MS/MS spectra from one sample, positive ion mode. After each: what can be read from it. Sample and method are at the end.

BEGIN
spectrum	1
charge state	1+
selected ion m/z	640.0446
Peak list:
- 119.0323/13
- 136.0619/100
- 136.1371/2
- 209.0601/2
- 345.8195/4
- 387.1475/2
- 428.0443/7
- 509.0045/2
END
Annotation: Tentatively Nc1ncnc2c1ncn2C1OC(COP(=O)(O)OP(=O)(O)OCC(O)C(O)C(O)C=O)C(O)C1OP(=O)(O)O or a related isomer (C15H24N5O17P3, [M+H]+). Retention 536 s.
Possible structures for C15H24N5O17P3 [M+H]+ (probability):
  Nc1ncnc2c1ncn2C1OC(COP(=O)(O)OP(=O)(O)OCC(O)C(O)C(O)C=O)C(O)C1OP(=O)(O)O 0.06
  Nc1ncnc2c1ncn2C1OC(COP(=O)(O)OP(=O)(O)OCC2OC(O)C(O)C2O)C(O)C1OP(=O)(O)O 0.05
  ADP-ribose 2'-phosphate, Nc1ncnc2c1ncn2C1OC(COP(=O)(O)OP(=O)(O)OC2OC(CO)C(O)C2O)C(O)C1OP(=O)(O)O 0.03
  other 0.86

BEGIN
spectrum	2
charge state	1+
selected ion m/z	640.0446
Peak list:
- 129.1001/22
- 136.0620/100 (C5H6N5+)
- 137.0663/11
- 159.0876/6 (C5H11N4O2+)
- 176.9943/8
- 225.0945/9
- 263.0637/7 (C7H11N4O7+)
- 312.0402/12 (C9H16NO7P2+)
- 380.7834/9
- 395.1052/6
- 412.0132/9
- 428.0245/6
- 463.7255/11
- 483.7769/12
END
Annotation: Likely formula C15H24N5O17P3 ([M+H]+, ion C15H25N5O17P3+). Class: Purine nucleotides. Retention 599 s.
Possible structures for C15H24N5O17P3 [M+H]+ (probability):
  Nc1ncnc2c1ncn2C1OC(COP(=O)(O)OP(=O)(O)OCC(O)C(O)C(O)C=O)C(O)C1OP(=O)(O)O 0.16
  ADP-ribose 1''-phosphate, Nc1ncnc2c1ncn2C1OC(COP(=O)(O)OP(=O)(O)OCC2OC(OP(=O)(O)O)C(O)C2O)C(O)C1O 0.08
  Nc1ncnc2c1ncn2C1OC(COP(=O)(OCC(O)C(O)C(O)C=O)OP(=O)(O)O)C(O)C1OP(=O)(O)O 0.04
  Nc1ncnc2c1ncn2C1OC(COP(=O)(OCC(O)C(O)C(C=O)OP(=O)(O)O)OP(=O)(O)O)C(O)C1O 0.04
  ADP-ribose 2'-phosphate, Nc1ncnc2c1ncn2C1OC(COP(=O)(O)OP(=O)(O)OC2OC(CO)C(O)C2O)C(O)C1OP(=O)(O)O 0.03
  other 0.65

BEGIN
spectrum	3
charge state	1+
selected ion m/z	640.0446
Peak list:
- 116.1055/16
- 136.0620/100 (C5H6N5+)
- 137.0635/20
- 187.0938/10
- 307.8000/5
- 322.1763/2
- 360.0767/3
- 395.1745/2
- 410.0115/5
- 429.0424/18 (C7H19N4O13P2+)
END
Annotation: Ion formula probably C15H25N5O17P3+. Retention 656 s.
Possible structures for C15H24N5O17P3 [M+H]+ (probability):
  ADP-ribose 1''-phosphate, Nc1ncnc2c1ncn2C1OC(COP(=O)(O)OP(=O)(O)OCC2OC(OP(=O)(O)O)C(O)C2O)C(O)C1O 0.07
  ADP-ribose 2'-phosphate, Nc1ncnc2c1ncn2C1OC(COP(=O)(O)OP(=O)(O)OC2OC(CO)C(O)C2O)C(O)C1OP(=O)(O)O 0.04
  Nc1ncnc2c1ncn2C1OC(COP(=O)(O)OP(=O)(O)OCC2OC(O)C(O)C2O)C(O)C1OP(=O)(O)O 0.03
  other 0.86

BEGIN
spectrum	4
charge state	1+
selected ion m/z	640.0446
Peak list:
- 136.0604/100 (C4H10NO4+)
- 137.0630/5
- 149.0233/10
- 179.2219/4
- 206.0440/4
- 341.1068/11 (C14H21N3O3P2+•)
- 396.1743/4
- 398.1108/4
- 423.8962/3
- 428.0455/10
- 444.7467/5
- 585.2376/3
- 619.0229/4
- 623.2538/3
END
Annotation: Ion formula probably C15H25N5O17P3+. Retention 702 s.
Possible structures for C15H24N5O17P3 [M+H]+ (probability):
  ADP-ribose 1''-phosphate, Nc1ncnc2c1ncn2C1OC(COP(=O)(O)OP(=O)(O)OCC2OC(OP(=O)(O)O)C(O)C2O)C(O)C1O 0.08
  ADP-ribose 2'-phosphate, Nc1ncnc2c1ncn2C1OC(COP(=O)(O)OP(=O)(O)OC2OC(CO)C(O)C2O)C(O)C1OP(=O)(O)O 0.04
  Nc1ncnc2c1ncn2C1OC(COP(=O)(O)OP(=O)(O)OCC2OC(O)C(O)C2O)C(O)C1OP(=O)(O)O 0.03
  other 0.85

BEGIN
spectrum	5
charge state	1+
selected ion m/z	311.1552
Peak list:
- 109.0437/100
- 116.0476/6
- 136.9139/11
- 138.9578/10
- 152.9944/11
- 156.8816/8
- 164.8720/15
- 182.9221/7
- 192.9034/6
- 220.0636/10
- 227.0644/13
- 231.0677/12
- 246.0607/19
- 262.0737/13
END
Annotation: Ion formula probably C19H20FN2O+. Retention 962 s.

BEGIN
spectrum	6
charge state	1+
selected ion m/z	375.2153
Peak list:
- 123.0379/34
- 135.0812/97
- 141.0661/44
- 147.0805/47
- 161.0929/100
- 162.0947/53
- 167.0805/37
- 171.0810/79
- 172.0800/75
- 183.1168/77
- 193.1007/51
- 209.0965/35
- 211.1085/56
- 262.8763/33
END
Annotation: Ion formula probably C22H31O5+. Much of the strong signal is not assigned to this ion. Retention 1240 s.

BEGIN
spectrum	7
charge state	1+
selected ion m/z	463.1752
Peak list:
- 140.0658/6
- 166.0947/8
- 174.0892/11
- 219.1219/6
- 254.0808/9
- 255.1224/9
- 283.1164/100
- 284.1227/11 (C16H18N3S+)
- 297.1164/11 (C15H21O4S+)
- 299.1119/9
- 311.1500/8
- 312.1627/10 (C14H24N4O2S+•)
- 365.0858/11
- 395.1270/9
END
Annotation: Ion formula probably C20H27N6O5S+. This scan alone may not settle the call. Retention 1261 s.
Possible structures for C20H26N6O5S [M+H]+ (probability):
  CCCc1nc(C)c2c(=O)[nH]c(-c3cc(S(=O)(=O)NCCNC=O)ccc3OCC)nn12 (in silico) 0.12
  other 0.88

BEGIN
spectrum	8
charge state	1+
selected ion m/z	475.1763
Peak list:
- 133.0925/10
- 155.9727/10
- 205.0965/8
- 240.0549/7 (C8H10N5O2S+)
- 255.1183/9
- 268.0046/6
- 283.1185/100 (C7H19N6O4S+)
- 284.1255/36 (C12H18N3O5+)
- 299.1119/30
- 311.1439/19 (C15H23N2O3S+)
- 312.1536/29 (C18H22N3S+)
- 313.1598/6
- 314.1568/10
- 331.0923/11 (C14H13N5O5+•)
END
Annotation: Likely formula C21H26N6O5S ([M+H]+, ion C21H27N6O5S+). Retention 1581 s.
Possible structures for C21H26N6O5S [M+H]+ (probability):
  CCCc1nc(C)c2c(=O)[nH]c(-c3cc(S(=O)(=O)N4CCNC(=O)C4)ccc3OCC)nn12 0.43
  other 0.57

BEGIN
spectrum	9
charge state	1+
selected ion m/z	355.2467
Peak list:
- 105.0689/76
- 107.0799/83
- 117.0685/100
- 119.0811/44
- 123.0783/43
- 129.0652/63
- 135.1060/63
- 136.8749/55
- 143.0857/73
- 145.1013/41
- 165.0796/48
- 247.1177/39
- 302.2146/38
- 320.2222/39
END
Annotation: Ion formula probably C20H35O5+. This scan alone may not settle the call. Much of the strong signal is not assigned to this ion. Retention 1611 s.

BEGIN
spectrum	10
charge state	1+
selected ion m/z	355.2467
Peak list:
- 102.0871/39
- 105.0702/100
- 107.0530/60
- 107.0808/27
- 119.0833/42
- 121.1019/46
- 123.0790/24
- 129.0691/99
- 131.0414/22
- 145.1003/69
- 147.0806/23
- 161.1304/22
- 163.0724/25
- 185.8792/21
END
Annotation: Ion formula probably C20H35O5+. This scan alone may not settle the call. Retention 1660 s.

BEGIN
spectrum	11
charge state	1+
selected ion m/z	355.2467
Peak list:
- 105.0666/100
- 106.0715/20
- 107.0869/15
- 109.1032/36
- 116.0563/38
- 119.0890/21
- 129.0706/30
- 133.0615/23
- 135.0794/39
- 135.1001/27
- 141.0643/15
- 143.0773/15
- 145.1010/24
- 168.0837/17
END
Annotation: Ion formula C20H35O5+; adduct and structure open. This scan alone may not settle the call. Much of the strong signal is not assigned to this ion. Retention 1681 s.

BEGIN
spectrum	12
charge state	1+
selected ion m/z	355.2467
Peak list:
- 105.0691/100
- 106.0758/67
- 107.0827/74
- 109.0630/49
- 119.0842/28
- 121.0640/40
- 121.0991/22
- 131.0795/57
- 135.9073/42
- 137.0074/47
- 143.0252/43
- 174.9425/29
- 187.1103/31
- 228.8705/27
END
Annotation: Ion formula probably C20H35O5+. Much of the strong signal is not assigned to this ion. Retention 1711 s.

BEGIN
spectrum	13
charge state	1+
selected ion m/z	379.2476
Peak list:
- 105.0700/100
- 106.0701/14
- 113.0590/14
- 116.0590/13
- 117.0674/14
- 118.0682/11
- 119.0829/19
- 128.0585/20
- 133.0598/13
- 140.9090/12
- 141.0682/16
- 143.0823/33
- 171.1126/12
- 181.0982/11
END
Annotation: Ion formula probably C22H35O5+. Much of the strong signal is not assigned to this ion. Retention 1992 s.

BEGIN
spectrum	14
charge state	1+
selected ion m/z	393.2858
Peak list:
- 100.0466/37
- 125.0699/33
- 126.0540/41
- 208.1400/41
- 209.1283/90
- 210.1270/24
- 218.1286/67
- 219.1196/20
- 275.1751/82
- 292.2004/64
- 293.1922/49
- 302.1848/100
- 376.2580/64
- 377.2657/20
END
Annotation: Ion formula probably C21H37N4O3+. Retention 2041 s.

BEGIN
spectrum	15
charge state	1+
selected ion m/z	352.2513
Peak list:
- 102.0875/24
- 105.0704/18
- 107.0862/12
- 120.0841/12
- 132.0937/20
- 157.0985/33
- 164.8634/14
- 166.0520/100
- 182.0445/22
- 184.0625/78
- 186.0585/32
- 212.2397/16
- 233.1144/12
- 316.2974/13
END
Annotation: Ion formula probably C17H38NO4S+. Retention 2050 s.

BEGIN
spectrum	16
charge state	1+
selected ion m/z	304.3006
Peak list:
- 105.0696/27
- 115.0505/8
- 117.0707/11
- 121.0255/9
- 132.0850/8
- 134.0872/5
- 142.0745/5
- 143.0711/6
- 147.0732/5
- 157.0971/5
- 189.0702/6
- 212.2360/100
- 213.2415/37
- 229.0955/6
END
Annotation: Ion formula probably C21H38N+. Retention 2052 s.

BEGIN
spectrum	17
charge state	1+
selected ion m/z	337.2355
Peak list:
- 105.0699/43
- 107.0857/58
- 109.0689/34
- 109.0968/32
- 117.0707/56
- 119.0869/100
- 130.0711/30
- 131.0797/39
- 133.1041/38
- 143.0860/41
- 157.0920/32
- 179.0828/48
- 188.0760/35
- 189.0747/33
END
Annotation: Ion formula probably C20H33O4+. Much of the strong signal is not assigned to this ion. Retention 2064 s.

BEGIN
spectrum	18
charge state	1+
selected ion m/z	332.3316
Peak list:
- 103.0545/5 (C8H7+)
- 104.0619/7
- 117.0696/16 (C9H9+)
- 119.0854/100 (C9H11+)
- 120.0888/11
END
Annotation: Tentatively dodecyl-[(4-ethylphenyl)methyl]-dimethylazanium, CCCCCCCCCCCC[N+](C)(C)Cc1ccc(CC)cc1 or a related isomer (C23H42N, [M]+). Retention 2070 s.
Possible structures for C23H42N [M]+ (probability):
  dodecyl-[(4-ethylphenyl)methyl]-dimethylazanium, CCCCCCCCCCCC[N+](C)(C)Cc1ccc(CC)cc1 0.58
  other 0.42

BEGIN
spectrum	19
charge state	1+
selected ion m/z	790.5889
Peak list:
- 101.0982/4
- 115.0763/11 (C6H11O2+)
- 117.0912/100 (C6H13O2+)
- 118.0954/4
- 146.9886/3
- 175.0889/2
- 175.1312/16
- 184.0733/9
- 215.1353/2
- 233.1718/2
- 325.1257/5
END
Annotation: Likely CC(O)COC(C)COC(C)COC(C)COC(C)COC(C)COC(C)COC(C)COC(C)COC(C)COC(C)COC(C)COC(C)CO (C39H80O14, [M+NH4]+). Retention 2098 s.
Possible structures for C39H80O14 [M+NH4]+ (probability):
  CC(O)COC(C)COC(C)COC(C)COC(C)COC(C)COC(C)COC(C)COC(C)COC(C)COC(C)COC(C)COC(C)CO 0.71
  other 0.29

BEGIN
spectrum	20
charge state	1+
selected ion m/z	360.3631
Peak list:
- 104.0638/4
- 117.0701/12 (C9H9+)
- 119.0857/100 (C9H11+)
- 120.0884/12
- 240.2689/2
END
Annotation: Likely formula C25H46N ([M]+, ion C25H46N+). This scan alone may not settle the call. Retention 2107 s.
Possible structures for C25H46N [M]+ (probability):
  (4-ethylphenyl)methyl-dimethyl-tetradecylazanium, CCCCCCCCCCCCCC[N+](C)(C)Cc1ccc(CC)cc1 0.43
  other 0.57

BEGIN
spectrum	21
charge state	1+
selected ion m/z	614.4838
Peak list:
- 103.0397/6 (C4H7O3+)
- 103.0784/6
- 113.0582/5
- 131.0665/9
- 132.0805/5
- 133.0858/100 (C6H13O3+)
- 134.0886/11
- 153.1239/5
- 159.1074/5
- 177.1078/11
- 209.1443/5
- 271.1996/5
- 308.2034/5
- 325.1280/5
END
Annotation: Ion formula probably C31H68NO10+. Retention 2234 s.
Possible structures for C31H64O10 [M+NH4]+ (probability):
  CCCCCCCCCCCCCOCCOCCOCCOCCOCCOCCOCCOCCOCCO 0.20
  CC(C)CCCCCCCCCCOCCOCCOCCOCCOCCOCCOCCOCCOCCO 0.04
  other 0.76

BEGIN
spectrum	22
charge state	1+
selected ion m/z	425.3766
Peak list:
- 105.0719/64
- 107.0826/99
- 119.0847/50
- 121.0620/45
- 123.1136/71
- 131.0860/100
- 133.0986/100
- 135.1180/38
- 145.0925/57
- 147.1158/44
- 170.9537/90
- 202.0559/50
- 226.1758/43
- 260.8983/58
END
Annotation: Ion formula C30H49O+; adduct and structure open. This scan alone may not settle the call. Much of the strong signal is not assigned to this ion. Retention 2288 s.

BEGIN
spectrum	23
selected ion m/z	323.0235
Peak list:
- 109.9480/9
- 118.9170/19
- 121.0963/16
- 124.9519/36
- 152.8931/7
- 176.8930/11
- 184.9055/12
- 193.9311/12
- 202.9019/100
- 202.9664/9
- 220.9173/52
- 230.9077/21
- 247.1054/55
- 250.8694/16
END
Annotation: Reads as inorganic or metal-containing ion. Retention 2326 s.

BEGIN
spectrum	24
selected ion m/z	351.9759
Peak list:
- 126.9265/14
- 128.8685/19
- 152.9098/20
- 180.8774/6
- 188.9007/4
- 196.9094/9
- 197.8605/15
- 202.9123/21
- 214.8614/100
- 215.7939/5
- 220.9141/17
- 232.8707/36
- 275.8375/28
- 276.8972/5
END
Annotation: Reads as inorganic or metal-containing ion. Retention 2410 s.

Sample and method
Organism: Homo sapiens
MS platform: 6530 QTOF
Sample metadata: material: liver microsomes; time: 4 hours
Dataset: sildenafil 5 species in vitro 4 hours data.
